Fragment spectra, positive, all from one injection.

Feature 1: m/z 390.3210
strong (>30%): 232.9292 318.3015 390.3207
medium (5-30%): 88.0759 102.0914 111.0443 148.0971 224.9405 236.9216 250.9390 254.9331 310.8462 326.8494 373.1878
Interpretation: Fragments with one fitting formula: 148.0971 C6H14NO3+, 111.0443 C6H7O2+, 102.0914 C5H12NO+, 88.0759 C4H10NO+. RT = 13.2 min

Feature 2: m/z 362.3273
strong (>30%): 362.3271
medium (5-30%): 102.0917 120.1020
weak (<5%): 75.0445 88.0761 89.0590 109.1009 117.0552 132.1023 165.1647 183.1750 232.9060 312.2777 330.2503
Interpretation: Fragments with one fitting formula: 132.1023 C6H14NO2+, 120.1020 C5H14NO2+, 117.0552 C5H9O3+, 109.1009 C8H13+, 102.0917 C5H12NO+, 88.0761 C4H10NO+, 75.0445 C3H7O2+. RT = 11.3 min

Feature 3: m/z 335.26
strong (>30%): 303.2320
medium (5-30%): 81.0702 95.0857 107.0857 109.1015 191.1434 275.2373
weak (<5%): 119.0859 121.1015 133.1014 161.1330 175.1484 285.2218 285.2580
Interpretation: Fragments with one fitting formula: 109.1015 C8H13+, 107.0857 C8H11+, 95.0857 C7H11+, 81.0702 C6H9+. RT = 11.0 min

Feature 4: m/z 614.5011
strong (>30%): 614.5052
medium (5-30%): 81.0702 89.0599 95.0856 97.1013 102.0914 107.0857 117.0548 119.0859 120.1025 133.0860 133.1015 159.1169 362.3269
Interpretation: Fragments with one fitting formula: 159.1169 C12H15+, 133.1015 C10H13+, 133.0860 C6H13O3+, 120.1025 C5H14NO2+, 119.0859 C9H11+, 117.0548 C5H9O3+, 107.0857 C8H11+, 102.0914 C5H12NO+, 97.1013 C7H13+, 95.0856 C7H11+, 89.0599 C4H9O2+, 81.0702 C6H9+. RT = 10.2 min

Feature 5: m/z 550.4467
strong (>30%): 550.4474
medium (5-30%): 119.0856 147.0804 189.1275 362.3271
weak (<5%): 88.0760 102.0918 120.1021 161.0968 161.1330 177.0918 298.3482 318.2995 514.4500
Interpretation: Fragments with one fitting formula: 161.1330 C12H17+, 120.1021 C5H14NO2+, 119.0856 C9H11+, 102.0918 C5H12NO+, 88.0760 C4H10NO+. RT = 13.0 min

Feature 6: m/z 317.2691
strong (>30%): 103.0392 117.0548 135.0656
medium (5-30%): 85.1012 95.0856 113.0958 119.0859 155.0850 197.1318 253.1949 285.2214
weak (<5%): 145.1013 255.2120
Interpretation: Fragments with one fitting formula: 135.0656 C5H11O4+, 117.0548 C5H9O3+, 113.0958 C7H13O+, 103.0392 C4H7O3+, 95.0856 C7H11+, 85.1012 C6H13+. RT = 11.4 min

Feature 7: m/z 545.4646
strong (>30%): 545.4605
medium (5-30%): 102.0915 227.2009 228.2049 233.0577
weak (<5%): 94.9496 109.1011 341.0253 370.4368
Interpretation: Fragments with one fitting formula: 109.1011 C8H13+, 102.0915 C5H12NO+. RT = 12.4 min

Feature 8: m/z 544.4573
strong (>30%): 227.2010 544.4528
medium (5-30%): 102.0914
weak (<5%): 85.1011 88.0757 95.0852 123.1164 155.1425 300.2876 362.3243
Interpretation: Fragments with one fitting formula: 102.0914 C5H12NO+. RT = 12.4 min

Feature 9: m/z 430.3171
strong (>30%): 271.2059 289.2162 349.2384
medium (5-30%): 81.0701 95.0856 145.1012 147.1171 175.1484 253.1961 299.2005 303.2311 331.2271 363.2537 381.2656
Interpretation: Fragments with one fitting formula: 147.1171 C11H15+, 145.1012 C11H13+, 95.0856 C7H11+, 81.0701 C6H9+. RT = 10.6 min

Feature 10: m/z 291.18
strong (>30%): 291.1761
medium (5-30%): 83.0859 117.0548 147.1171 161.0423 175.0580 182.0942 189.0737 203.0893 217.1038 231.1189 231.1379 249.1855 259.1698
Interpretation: Fragments with one fitting formula: 117.0548 C5H9O3+, 83.0859 C6H11+. RT = 10.3 min

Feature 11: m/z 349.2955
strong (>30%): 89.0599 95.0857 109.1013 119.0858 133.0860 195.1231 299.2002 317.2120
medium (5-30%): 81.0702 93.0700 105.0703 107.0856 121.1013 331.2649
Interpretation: Fragments with one fitting formula: 133.0860 C6H13O3+, 121.1013 C9H13+, 119.0858 C9H11+, 109.1013 C8H13+, 107.0856 C8H11+, 105.0703 C8H9+, 95.0857 C7H11+, 93.0700 C7H9+, 89.0599 C4H9O2+, 81.0702 C6H9+. RT = 10.7 min

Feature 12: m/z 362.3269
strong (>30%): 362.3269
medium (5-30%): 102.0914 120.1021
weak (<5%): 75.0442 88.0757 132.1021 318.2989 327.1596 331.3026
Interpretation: Fragments with one fitting formula: 132.1021 C6H14NO2+, 120.1021 C5H14NO2+, 102.0914 C5H12NO+, 88.0757 C4H10NO+. RT = 14.9 min

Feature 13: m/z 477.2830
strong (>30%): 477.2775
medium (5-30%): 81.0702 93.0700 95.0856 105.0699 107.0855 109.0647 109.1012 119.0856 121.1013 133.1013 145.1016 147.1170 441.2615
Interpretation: Fragments with one fitting formula: 147.1170 C11H15+, 145.1016 C11H13+, 133.1013 C10H13+, 121.1013 C9H13+, 119.0856 C9H11+, 109.1012 C8H13+, 109.0647 C7H9O+, 107.0855 C8H11+, 105.0699 C8H9+, 95.0856 C7H11+, 93.0700 C7H9+, 81.0702 C6H9+. RT = 10.8 min

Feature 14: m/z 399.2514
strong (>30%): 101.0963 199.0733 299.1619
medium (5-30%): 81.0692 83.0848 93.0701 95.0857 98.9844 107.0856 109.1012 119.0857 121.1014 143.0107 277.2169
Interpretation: Fragments with one fitting formula: 121.1014 C9H13+, 119.0857 C9H11+, 109.1012 C8H13+, 107.0856 C8H11+, 101.0963 C6H13O+, 95.0857 C7H11+, 93.0701 C7H9+. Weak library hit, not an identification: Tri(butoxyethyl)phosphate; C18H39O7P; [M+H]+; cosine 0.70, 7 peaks. RT = 10.4 min

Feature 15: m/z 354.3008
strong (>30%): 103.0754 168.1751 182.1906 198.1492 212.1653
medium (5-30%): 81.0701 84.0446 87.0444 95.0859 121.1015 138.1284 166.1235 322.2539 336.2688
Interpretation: Fragments with one fitting formula: 168.1751 C11H22N+, 138.1284 C9H16N+, 121.1015 C9H13+, 103.0754 C5H11O2+, 95.0859 C7H11+, 87.0444 C4H7O2+, 84.0446 C4H6NO+, 81.0701 C6H9+. RT = 12.2 min

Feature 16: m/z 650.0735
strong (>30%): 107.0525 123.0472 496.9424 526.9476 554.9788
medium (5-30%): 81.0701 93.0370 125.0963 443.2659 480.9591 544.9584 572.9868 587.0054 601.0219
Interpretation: Fragments with one fitting formula: 125.0963 C8H13O+, 81.0701 C6H9+. RT = 10.8 min

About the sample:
Source given for the study: environmental samples
Instrument: Q Exactive
Extract: solid-phase extraction (PPL)
Setting: coral reef, Moorea
Material: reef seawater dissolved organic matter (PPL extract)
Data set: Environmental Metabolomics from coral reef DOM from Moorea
